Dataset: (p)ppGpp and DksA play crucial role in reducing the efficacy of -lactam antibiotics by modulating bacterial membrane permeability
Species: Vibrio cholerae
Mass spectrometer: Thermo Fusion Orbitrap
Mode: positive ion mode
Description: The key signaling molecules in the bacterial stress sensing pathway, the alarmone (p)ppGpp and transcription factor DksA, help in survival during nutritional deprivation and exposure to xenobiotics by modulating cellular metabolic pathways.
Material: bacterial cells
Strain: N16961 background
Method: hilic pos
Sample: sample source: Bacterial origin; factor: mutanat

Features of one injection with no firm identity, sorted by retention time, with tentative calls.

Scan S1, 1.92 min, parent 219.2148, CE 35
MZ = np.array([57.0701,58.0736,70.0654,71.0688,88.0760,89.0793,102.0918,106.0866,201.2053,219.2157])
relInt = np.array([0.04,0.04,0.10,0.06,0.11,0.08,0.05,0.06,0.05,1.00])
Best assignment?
[M+H]+ of C12H27NO2; best candidate, uncertain: 2-[2-hydroxyethyl(octyl)amino]ethanol, CCCCCCCCN(CCO)CCO. Class: Organonitrogen compounds. What was isolated is the M+1 isotope of that ion.

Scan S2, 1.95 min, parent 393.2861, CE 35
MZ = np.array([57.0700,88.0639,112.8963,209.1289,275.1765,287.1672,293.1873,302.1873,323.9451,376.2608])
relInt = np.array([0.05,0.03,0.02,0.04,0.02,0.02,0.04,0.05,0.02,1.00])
ann = ["C4H9+","","","","","","","","","C21H34N3O3+ loss of NH3"]
Which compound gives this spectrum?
[M+NH4]+ of C21H33N3O3; best candidate, uncertain: CC(C)(C)C(=O)Nc1cc(NC(=O)C(C)(C)C)cc(NC(=O)C(C)(C)C)c1. Class: Benzene and substituted derivatives.
Ranked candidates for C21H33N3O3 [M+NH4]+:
CC(C)(C)C(=O)Nc1cc(NC(=O)C(C)(C)C)cc(NC(=O)C(C)(C)C)c1, p=0.64
N-[3,5-bis(2-methylbutanoylamino)phenyl]-2-methylbutanamide, CCC(C)C(=O)Nc1cc(NC(=O)C(C)CC)cc(NC(=O)C(C)CC)c1, p=0.05
none of these, p=0.31

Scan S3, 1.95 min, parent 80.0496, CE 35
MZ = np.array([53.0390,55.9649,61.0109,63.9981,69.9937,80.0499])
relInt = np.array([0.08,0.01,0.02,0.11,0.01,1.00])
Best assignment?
Best ion formula, uncertain: C5H6N+.

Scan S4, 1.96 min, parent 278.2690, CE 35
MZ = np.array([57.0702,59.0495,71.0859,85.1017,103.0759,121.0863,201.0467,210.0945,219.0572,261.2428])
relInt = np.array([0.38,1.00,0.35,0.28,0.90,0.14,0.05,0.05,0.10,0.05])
ann = ["C4H9+","C3H7O+","C5H11+","C6H13+","C5H11O2+","C5H13O3+","","","","C15H33O3+ loss of NH3"]
What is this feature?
[M+NH4]+ of C15H32O3; a weak lead is 1-[2-(2-methoxyethoxy)ethoxy]decane, CCCCCCCCCCOCCOCCOC or something close to it. Class: Organooxygen compounds.
Ranked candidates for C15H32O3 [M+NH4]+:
1-[2-(2-methoxyethoxy)ethoxy]decane, CCCCCCCCCCOCCOCCOC, p=0.52
2-(1-decoxypropan-2-yloxy)ethanol, CCCCCCCCCCOCC(C)OCCO, p=0.04
none of these, p=0.44

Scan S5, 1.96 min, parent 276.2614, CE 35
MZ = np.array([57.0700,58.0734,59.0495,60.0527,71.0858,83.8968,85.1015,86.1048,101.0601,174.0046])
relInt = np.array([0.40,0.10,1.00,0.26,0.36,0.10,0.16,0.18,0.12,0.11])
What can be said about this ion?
C16H35O3+; most likely C16H34O3 as [M+H]+. No structure assigned. What was isolated is the M+1 isotope of that ion.

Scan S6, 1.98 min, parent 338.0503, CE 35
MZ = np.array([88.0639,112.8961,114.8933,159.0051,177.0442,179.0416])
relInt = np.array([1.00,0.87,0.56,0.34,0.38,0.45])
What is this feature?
Reads as inorganic or metal-containing ion. This scan alone may not settle the call.

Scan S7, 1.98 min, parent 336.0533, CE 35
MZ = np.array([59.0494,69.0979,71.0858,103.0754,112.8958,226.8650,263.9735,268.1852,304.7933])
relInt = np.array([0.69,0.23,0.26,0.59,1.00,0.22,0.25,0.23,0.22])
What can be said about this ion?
Best ion formula, uncertain: C11H15KN5O3S+. This ion alone may not settle the call. Some main peaks are unassigned, so the spectrum may be mixed.

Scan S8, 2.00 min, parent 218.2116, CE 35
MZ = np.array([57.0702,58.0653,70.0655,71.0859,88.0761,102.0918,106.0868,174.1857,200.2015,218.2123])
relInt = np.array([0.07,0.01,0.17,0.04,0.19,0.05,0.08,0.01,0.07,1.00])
ann = ["C4H9+","","C4H8N+","C5H11+","C4H10NO+","C5H12NO+","C4H12NO2+","C10H24NO+ loss of C2H4O","C12H26NO+ loss of H2O","precursor"]
Best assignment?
[M+H]+ of C12H27NO2; best candidate, uncertain: 2-[2-hydroxyethyl(octyl)amino]ethanol, CCCCCCCCN(CCO)CCO.
Ranked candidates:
2-[2-hydroxyethyl(octyl)amino]ethanol, CCCCCCCCN(CCO)CCO as [M+H]+, p=0.60
Dodecanoic acid, CCCCCCCCCCCC(=O)O as [M+NH4]+, p=0.07
none of these, p=0.33

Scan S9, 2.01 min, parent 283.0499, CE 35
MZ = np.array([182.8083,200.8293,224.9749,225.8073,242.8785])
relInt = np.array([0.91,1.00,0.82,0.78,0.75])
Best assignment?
Reads as inorganic or metal-containing ion.

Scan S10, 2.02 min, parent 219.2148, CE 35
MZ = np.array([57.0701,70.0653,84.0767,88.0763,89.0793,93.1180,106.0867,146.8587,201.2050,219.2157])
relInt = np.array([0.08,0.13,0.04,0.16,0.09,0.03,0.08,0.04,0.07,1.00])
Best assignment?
[M+H]+ of C12H27NO2; best candidate, uncertain: 2-[2-hydroxyethyl(octyl)amino]ethanol, CCCCCCCCN(CCO)CCO. Class: Organonitrogen compounds. What was isolated is the M+1 isotope of that ion.

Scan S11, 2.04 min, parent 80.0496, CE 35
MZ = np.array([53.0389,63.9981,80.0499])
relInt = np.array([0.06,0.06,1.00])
ann = ["C4H5+ loss of HCN","","precursor"]
What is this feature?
Best ion formula, uncertain: C5H6N+.

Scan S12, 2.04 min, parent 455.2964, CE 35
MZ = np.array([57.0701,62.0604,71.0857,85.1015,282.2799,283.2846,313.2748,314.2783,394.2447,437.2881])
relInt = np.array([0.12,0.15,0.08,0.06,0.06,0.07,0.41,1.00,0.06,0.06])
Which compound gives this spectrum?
The ion is C21H45NO7P+. What was isolated is the M+1 isotope of that ion.

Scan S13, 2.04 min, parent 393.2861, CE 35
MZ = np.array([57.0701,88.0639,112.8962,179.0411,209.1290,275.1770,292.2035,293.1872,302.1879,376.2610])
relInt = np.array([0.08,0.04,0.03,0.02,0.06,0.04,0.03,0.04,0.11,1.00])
ann = ["C4H9+","","","","C11H17N2O2+","","","C16H25N2O3+","C19H26O3+•","C21H34N3O3+ loss of NH3"]
Best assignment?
[M+NH4]+ of C21H33N3O3; a weak lead is CC(C)(C)C(=O)Nc1cc(NC(=O)C(C)(C)C)cc(NC(=O)C(C)(C)C)c1 or something close to it. The spectrum may be mixed.
Ranked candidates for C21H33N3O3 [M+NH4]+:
CC(C)(C)C(=O)Nc1cc(NC(=O)C(C)(C)C)cc(NC(=O)C(C)(C)C)c1, p=0.36
none of these, p=0.64

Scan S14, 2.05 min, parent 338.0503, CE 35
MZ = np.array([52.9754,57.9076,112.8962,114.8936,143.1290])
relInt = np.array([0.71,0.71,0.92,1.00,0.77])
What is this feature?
Reads as inorganic or metal-containing ion.

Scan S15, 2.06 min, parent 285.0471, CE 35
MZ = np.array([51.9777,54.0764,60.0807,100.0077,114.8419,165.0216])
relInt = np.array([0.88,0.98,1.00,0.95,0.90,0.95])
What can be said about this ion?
Best ion formula, uncertain: C10H13N4O2S2+. This scan alone may not settle the call.
